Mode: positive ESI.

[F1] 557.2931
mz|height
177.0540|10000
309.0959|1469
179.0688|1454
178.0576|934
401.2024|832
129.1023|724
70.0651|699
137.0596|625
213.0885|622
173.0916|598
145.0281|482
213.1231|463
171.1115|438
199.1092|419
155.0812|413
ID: Likely formula C24H40N6O9 ([M+H]+, ion C24H41N6O9+). This scan alone may not settle the call. Confidence 0.84. Eluted at 3.4 min.
Peaks:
70.0651 C4H8N+
129.1023 C6H13N2O+
137.0596 C8H9O2+
145.0281 C9H5O2+
155.0812 C7H11N2O2+
173.0916 C7H13N2O3+
199.1092 C9H15N2O3+
213.1231 C10H17N2O3+

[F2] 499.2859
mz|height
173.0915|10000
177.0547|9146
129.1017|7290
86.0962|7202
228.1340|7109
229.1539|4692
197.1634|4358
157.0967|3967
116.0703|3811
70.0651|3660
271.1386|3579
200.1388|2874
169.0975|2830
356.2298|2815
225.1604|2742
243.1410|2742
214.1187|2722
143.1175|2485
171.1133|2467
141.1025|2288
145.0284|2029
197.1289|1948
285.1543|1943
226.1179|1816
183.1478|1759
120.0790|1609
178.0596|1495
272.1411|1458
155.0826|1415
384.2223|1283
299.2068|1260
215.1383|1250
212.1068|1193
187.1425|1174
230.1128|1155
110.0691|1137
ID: Likely formula C22H38N6O7 ([M+H]+, ion C22H39N6O7+). Class: Polypeptides. This scan alone may not settle the call. Confidence 0.88. Eluted at 3.5 min.
Peaks:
70.0651 C4H8N+
86.0962 C5H12N+
116.0703 C5H10NO2+
129.1017 C6H13N2O+
141.1025 C7H13N2O+
143.1175 C7H15N2O+
145.0284 C9H5O2+
155.0826 C7H11N2O2+
157.0967 C7H13N2O2+
169.0975 C8H13N2O2+
171.1133 C8H15N2O2+
173.0915 C7H13N2O3+
177.0547 C10H9O3+
197.1289 C10H17N2O2+
200.1388 C9H18N3O2+
212.1068 C14H14NO+
214.1187 C9H16N3O3+
215.1383 C10H19N2O3+
225.1604 C12H21N2O2+
226.1179 C10H16N3O3+
228.1340 C10H18N3O3+
229.1539 C11H21N2O3+
230.1128 C9H16N3O4+
356.2298 C16H30N5O4+ (loss of C6H9NO3)
384.2223 C17H30N5O5+ (loss of C5H9NO2)

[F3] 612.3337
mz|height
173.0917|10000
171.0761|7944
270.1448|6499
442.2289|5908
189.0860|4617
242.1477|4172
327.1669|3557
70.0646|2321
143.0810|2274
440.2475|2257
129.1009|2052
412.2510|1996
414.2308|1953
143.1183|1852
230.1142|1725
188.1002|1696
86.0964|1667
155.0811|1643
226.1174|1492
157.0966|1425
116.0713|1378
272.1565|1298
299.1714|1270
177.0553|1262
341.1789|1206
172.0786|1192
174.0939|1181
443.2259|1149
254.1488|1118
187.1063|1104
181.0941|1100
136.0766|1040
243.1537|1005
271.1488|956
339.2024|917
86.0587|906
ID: Tentative composition C27H46N7O9+. Confidence 0.69. Eluted at 3.5 min.
Peaks:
70.0646 C4H8N+
86.0964 C5H12N+
116.0713 C5H10NO2+
136.0766 C8H10NO+
143.0810 C6H11N2O2+
143.1183 C7H15N2O+
155.0811 C7H11N2O2+
157.0966 C7H13N2O2+
171.0761 C7H11N2O3+
173.0917 C7H13N2O3+
177.0553 C10H9O3+
181.0941 C4H13N4O4+
272.1565 C7H22N5O6+

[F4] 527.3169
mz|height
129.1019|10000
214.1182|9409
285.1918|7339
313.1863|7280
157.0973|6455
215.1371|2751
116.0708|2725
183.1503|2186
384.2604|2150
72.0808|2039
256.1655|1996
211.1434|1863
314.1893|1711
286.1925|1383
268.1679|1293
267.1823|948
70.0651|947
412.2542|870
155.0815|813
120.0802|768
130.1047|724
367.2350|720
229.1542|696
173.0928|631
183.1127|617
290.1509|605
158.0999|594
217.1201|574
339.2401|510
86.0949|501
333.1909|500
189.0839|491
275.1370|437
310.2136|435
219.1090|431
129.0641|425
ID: Likely formula C24H42N6O7 ([M+H]+, ion C24H43N6O7+). Class: Polypeptides. Confidence 0.88. Eluted at 3.5 min.
Peaks:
70.0651 C4H8N+
72.0808 C4H10N+
86.0949 C5H12N+
116.0708 C5H10NO2+
120.0802 C8H10N+
129.1019 C6H13N2O+
155.0815 C7H11N2O2+
157.0973 C7H13N2O2+
173.0928 C7H13N2O3+
183.1127 C9H15N2O2+
183.1503 C10H19N2O+
211.1434 C11H19N2O2+
214.1182 C9H16N3O3+
219.1090 C7H15N4O4+
229.1542 C11H21N2O3+
256.1655 C12H22N3O3+
285.1918 C13H25N4O3+
290.1509 C15H20N3O3+
384.2604 C18H34N5O4+ (loss of C6H9NO3)
412.2542 C19H34N5O5+ (loss of C5H9NO2)
Structure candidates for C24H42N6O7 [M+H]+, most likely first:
CC(C)C(NC(=O)CN)C(=O)NCC(=O)NC(C(=O)NC(C(=O)N1CCCC1C(=O)O)C(C)C)C(C)C (in silico) 0.15
not listed 0.85

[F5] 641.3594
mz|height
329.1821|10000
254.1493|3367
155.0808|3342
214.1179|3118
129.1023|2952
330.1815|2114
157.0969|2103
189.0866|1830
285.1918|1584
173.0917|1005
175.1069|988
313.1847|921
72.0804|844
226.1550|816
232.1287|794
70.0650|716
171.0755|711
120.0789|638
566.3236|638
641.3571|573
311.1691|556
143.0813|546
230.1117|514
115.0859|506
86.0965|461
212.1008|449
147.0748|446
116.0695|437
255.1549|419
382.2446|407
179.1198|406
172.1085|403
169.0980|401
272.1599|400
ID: Tentatively CC(C)C(NC(=O)CN)C(=O)NCC(=O)NC(C(=O)N1CCCC1C(=O)NCC(=O)NC(C(=O)NCC(=O)O)C(C)C)C(C)C or a related isomer (C28H48N8O9, [M+H]+). Class: Polypeptides. Confidence 0.58. Eluted at 3.6 min.
Peaks:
70.0650 C4H8N+
72.0804 C4H10N+
86.0965 C5H12N+
115.0859 C5H11N2O+
129.1023 C6H13N2O+
143.0813 C6H11N2O2+
155.0808 C7H11N2O2+
157.0969 C7H13N2O2+
169.0980 C8H13N2O2+
172.1085 C7H14N3O2+
173.0917 C7H13N2O3+
179.1198 C10H15N2O+
214.1179 C9H16N3O3+
226.1550 C11H20N3O2+
254.1493 C12H20N3O3+
285.1918 C13H25N4O3+
330.1815 C18H24N3O3+
566.3236 C27H44N5O8+ (loss of CH5N3O)
641.3571 precursor
Structure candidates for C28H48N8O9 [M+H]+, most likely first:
CC(C)C(NC(=O)CN)C(=O)NCC(=O)NC(C(=O)N1CCCC1C(=O)NCC(=O)NC(C(=O)NCC(=O)O)C(C)C)C(C)C 0.58
not listed 0.42

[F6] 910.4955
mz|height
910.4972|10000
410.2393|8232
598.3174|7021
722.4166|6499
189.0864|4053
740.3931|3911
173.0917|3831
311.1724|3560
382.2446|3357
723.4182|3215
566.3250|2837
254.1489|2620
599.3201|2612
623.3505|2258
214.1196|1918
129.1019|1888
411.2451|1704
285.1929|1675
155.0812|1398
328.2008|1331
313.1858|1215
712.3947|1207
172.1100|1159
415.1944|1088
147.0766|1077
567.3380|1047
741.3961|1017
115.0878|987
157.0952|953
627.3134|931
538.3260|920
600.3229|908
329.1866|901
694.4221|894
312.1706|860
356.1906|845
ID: Low-mass fragments fit 115.0878 C5H11N2O+. Eluted at 3.7 min.

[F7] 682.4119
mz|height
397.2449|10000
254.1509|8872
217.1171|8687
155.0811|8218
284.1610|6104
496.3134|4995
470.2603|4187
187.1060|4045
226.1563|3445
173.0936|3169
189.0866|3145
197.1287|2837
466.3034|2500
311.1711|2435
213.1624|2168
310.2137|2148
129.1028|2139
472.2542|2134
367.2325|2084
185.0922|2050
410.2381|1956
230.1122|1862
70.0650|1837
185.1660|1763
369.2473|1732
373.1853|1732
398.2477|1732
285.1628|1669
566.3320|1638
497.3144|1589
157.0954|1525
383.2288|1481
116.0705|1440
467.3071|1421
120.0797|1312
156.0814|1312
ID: Tentative composition C32H56N7O9+. Confidence 0.65. Eluted at 3.7 min.
Peaks:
70.0650 C4H8N+
116.0705 C5H10NO2+
120.0797 C8H10N+
129.1028 C6H13N2O+
155.0811 C7H11N2O2+
156.0814 C11H10N+
173.0936 C7H13N2O3+
185.0922 C8H13N2O3+
185.1660 C10H21N2O+
197.1287 C10H17N2O2+
213.1624 C16H21+
226.1563 C11H20N3O2+
254.1509 C12H20N3O3+
467.3071 C20H43N4O8+

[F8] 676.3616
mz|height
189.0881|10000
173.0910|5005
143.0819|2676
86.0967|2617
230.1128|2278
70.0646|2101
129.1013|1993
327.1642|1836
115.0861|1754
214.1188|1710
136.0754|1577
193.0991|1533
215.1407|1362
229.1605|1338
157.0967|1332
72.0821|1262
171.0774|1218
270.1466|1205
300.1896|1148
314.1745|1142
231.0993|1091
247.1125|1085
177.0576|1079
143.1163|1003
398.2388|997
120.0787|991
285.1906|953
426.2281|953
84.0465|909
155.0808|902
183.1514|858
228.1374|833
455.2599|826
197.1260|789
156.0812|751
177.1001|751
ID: Low-mass fragments fit 156.0812 C11H10N+, 115.0861 C5H11N2O+, 86.0967 C5H12N+, 72.0821 C4H10N+, 70.0646 C4H8N+. Eluted at 3.9 min.

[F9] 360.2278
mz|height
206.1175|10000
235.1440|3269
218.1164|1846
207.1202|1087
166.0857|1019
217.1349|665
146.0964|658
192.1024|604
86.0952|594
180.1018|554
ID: Tentative composition C20H30N3O3+. Confidence 0.73. Eluted at 4.0 min.
Peaks:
86.0952 C5H12N+
146.0964 C10H12N+
166.0857 C9H12NO2+ (loss of C11H18N2O)
180.1018 C10H14NO2+ (loss of C10H16N2O)
192.1024 C11H14NO2+ (loss of C9H16N2O)
206.1175 C12H16NO2+ (loss of C8H14N2O)
217.1349 C13H17N2O+ (loss of C7H13NO2)
218.1164 C13H16NO2+ (loss of C7H14N2O)
235.1440 C13H19N2O2+ (loss of C7H11NO)

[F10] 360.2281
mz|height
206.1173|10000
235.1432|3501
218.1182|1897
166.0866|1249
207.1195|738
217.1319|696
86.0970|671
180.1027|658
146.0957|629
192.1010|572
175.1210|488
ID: Tentative composition C20H30N3O3+. Confidence 0.73. Eluted at 4.0 min.
Peaks:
86.0970 C5H12N+
146.0957 C10H12N+
166.0866 C9H12NO2+ (loss of C11H18N2O)
180.1027 C10H14NO2+ (loss of C10H16N2O)
192.1010 C11H14NO2+ (loss of C9H16N2O)
206.1173 C12H16NO2+ (loss of C8H14N2O)
217.1319 C13H17N2O+ (loss of C7H13NO2)
218.1182 C13H16NO2+ (loss of C7H14N2O)
235.1432 C13H19N2O2+ (loss of C7H11NO)

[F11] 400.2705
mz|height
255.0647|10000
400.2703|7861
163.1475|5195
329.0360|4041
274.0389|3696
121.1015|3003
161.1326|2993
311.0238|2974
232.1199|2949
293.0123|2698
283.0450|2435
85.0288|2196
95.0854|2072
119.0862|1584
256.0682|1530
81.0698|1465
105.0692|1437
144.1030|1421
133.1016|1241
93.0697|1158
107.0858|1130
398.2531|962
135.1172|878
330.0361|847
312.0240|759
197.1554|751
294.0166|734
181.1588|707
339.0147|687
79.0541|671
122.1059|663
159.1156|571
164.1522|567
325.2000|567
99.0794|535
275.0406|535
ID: Composition C21H38NO6+; not identified further. This scan alone may not settle the call. Confidence 0.96. Eluted at 4.3 min.
Peaks:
79.0541 C6H7+
81.0698 C6H9+
85.0288 C4H5O2+
93.0697 C7H9+
95.0854 C7H11+
99.0794 C6H11O+
105.0692 C8H9+
107.0858 C8H11+
119.0862 C9H11+
121.1015 C9H13+
133.1016 C10H13+
135.1172 C10H15+
144.1030 C7H14NO2+
159.1156 C12H15+
161.1326 C12H17+
163.1475 C12H19+
181.1588 C12H21O+
197.1554 C12H21O2+
232.1199 C10H18NO5+ (loss of C11H20O)
325.2000 C18H29O5+ (loss of C3H9NO)
400.2703 precursor

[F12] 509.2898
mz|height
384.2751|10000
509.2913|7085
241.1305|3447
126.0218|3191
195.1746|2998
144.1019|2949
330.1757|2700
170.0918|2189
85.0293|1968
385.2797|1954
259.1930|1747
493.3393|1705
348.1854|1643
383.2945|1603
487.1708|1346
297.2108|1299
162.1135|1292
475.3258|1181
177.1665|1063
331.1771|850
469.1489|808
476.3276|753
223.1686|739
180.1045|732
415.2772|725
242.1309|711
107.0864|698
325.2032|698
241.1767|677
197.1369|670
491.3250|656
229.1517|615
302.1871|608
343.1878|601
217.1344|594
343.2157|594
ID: Likely formula C23H44N2O8S ([M+H]+, ion C23H45N2O8S+). This scan alone may not settle the call. Confidence 0.81. Eluted at 4.5 min.
Peaks:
85.0293 C4H5O2+
107.0864 C8H11+
126.0218 C2H8NO3S+
144.1019 C7H14NO2+
162.1135 C7H16NO3+
180.1045 C7H18NO2S+
195.1746 C13H23O+
197.1369 C12H21S+
217.1344 C13H17N2O+
223.1686 C14H23O2+
330.1757 C16H28NO4S+ (loss of C7H17NO4)
348.1854 C16H30NO5S+ (loss of C7H15NO3)
383.2945 C21H39N2O4+ (loss of C2H6O4S)
384.2751 C21H38NO5+ (loss of C2H7NO3S)
415.2772 C21H39N2O6+ (loss of C2H6O2S)
509.2913 precursor
Structure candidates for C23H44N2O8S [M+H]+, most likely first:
C[N+](C)(C)CC(CC(=O)[O-])OC(=O)CCCCCCCCCCCCC(=O)NCCS(=O)(=O)O (in silico) 0.17
not listed 0.83

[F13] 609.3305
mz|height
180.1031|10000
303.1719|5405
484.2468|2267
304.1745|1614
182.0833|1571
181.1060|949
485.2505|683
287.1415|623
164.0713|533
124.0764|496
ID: Likely formula C33H44N4O7 ([M+H]+, ion C33H45N4O7+). Class: Tetrapyrroles and derivatives. Confidence 0.86. Eluted at 4.9 min.
Peaks:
124.0764 C7H10NO+
164.0713 C9H10NO2+
180.1031 C10H14NO2+
Structure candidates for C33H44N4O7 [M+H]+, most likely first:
CCC1=C(C)C(Cc2[nH]c(Cc3[nH]c(CC4NC(=O)C(C)=C4CCO)c(C)c3CCC(=O)O)c(CCC(=O)O)c2C)NC1=O 0.30
CC=C1C(=O)NC(Cc2[nH]c(Cc3[nH]c(=CC4NC(=O)C(C)C4CC)c(=CO)c3CCC(=O)O)c(CCC(=O)O)c2C)C1C 0.04
CCC1C(=O)NC(Cc2[nH]c(Cc3[nH]c(C=C4NC(=O)C(C)C4CC)c(C)c3CCC(=O)O)c(CCC(=O)O)c2C)C1=CO 0.04
not listed 0.62

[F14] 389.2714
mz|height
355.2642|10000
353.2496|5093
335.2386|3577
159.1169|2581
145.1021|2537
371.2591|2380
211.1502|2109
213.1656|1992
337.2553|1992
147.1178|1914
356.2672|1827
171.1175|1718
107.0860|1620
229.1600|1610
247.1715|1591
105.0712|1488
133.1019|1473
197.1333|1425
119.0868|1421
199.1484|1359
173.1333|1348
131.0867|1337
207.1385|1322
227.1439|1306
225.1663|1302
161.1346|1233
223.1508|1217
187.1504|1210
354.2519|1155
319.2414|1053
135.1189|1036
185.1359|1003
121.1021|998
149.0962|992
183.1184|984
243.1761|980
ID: Composition C24H37O4+; not identified further. Class: Steroids and steroid derivatives. Confidence 1.00. Eluted at 4.9 min.
Peaks:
105.0712 C8H9+
107.0860 C8H11+
119.0868 C9H11+
121.1021 C9H13+
131.0867 C10H11+
133.1019 C10H13+
145.1021 C11H13+
147.1178 C11H15+
149.0962 C10H13O+
159.1169 C12H15+
171.1175 C13H15+
173.1333 C13H17+
183.1184 C14H15+
187.1504 C14H19+
197.1333 C15H17+ (loss of C9H20O4)
199.1484 C15H19+ (loss of C9H18O4)
207.1385 C13H19O2+ (loss of C11H18O2)
211.1502 C16H19+ (loss of C8H18O4)
213.1656 C16H21+ (loss of C8H16O4)
225.1663 C17H21+ (loss of C7H16O4)
227.1439 C16H19O+ (loss of C8H18O3)
229.1600 C16H21O+ (loss of C8H16O3)
243.1761 C17H23O+ (loss of C7H14O3)
247.1715 C16H23O2+ (loss of C8H14O2)
335.2386 C24H31O+ (loss of 3 H2O)
353.2496 C24H33O2+ (loss of 2 H2O)
371.2591 C24H35O3+ (loss of H2O)

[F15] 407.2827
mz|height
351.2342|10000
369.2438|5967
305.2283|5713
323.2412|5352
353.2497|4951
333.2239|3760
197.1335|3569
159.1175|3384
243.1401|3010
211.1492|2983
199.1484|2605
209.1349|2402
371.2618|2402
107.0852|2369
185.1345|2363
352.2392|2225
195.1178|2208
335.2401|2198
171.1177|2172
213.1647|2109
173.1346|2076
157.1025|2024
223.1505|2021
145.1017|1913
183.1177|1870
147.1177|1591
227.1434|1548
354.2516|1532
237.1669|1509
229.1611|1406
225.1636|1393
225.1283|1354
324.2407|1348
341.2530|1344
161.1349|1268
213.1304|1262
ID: Composition C24H39O5+; not identified further. Class: Steroids and steroid derivatives. Confidence 1.00. Eluted at 5.0 min.
Peaks:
107.0852 C8H11+
145.1017 C11H13+
147.1177 C11H15+
157.1025 C12H13+
159.1175 C12H15+
171.1177 C13H15+
173.1346 C13H17+
183.1177 C14H15+
185.1345 C14H17+
195.1178 C15H15+
197.1335 C15H17+
199.1484 C15H19+
209.1349 C16H17+ (loss of C8H22O5)
211.1492 C16H19+ (loss of C8H20O5)
213.1647 C16H21+ (loss of C8H18O5)
223.1505 C17H19+ (loss of C7H20O5)
229.1611 C16H21O+ (loss of C8H18O4)
305.2283 C23H29+ (loss of CH10O5)
335.2401 C24H31O+ (loss of H8O4)
353.2497 C24H33O2+ (loss of 3 H2O)
371.2618 C24H35O3+ (loss of 2 H2O)

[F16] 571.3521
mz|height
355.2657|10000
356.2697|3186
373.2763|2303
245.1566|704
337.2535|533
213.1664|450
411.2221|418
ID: Composition C30H51O10+; not identified further. Eluted at 5.1 min.

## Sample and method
Species: Acinonyx jubatus
Mass spectrometer: maXis
Preparation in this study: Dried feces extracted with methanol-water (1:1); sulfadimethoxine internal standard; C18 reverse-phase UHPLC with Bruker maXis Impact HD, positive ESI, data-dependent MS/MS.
Treatment: original diet (Special Beef)
Method: C18 positive ESI maXis
Health: unhealthy
Material: feces
Title: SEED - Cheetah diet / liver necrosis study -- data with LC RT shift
